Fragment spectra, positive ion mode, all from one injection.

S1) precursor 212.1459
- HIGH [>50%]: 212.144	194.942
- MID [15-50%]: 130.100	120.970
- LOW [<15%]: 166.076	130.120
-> Tentative composition C15H18N+. This scan alone may not settle the call. It comes off at 8.0 min.

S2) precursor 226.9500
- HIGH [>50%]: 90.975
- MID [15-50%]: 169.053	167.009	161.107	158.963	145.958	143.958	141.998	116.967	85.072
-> Likely inorganic or metal-containing ion. This scan alone may not settle the call. (p = 0.77). It comes off at 9.2 min.

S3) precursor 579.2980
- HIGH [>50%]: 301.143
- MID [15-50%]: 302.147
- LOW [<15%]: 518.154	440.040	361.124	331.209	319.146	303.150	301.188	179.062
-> [2M+Na]+ of C16H22O4; a weak lead is Butyl isobutyl phthalate, CCCCOC(=O)c1ccccc1C(=O)OCC(C)C or something close to it. Another ion of the same compound would help confirm this. (p = 0.50). It comes off at 6.5 min.
Assigned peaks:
  361.124 = C17H22NaO7+

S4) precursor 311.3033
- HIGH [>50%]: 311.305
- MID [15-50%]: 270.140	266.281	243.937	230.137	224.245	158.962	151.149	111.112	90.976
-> Losses from the precursor: CH3NO to 266.281. It comes off at 9.6 min.

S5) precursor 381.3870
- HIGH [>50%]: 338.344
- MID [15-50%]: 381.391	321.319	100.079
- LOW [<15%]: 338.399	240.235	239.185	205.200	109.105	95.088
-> Ranked ion formulas (unconfirmed): C24H49N2O+ (36% of fragment height). It comes off at 8.0 min.

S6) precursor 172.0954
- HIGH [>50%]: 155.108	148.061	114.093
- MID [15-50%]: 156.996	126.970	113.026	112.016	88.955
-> Unassigned. It comes off at 5.9 min.

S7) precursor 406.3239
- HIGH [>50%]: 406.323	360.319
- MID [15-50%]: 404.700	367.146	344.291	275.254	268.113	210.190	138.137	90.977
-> Losses from the precursor: CH2O2 to 360.319. It comes off at 9.1 min.

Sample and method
Acquired on: maXis
Sample metadata: method: C18 reversed-phase, positive mode, maXis; run type: blank
Study: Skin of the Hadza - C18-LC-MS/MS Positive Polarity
Tags: food, honey, plants, environment
Accession: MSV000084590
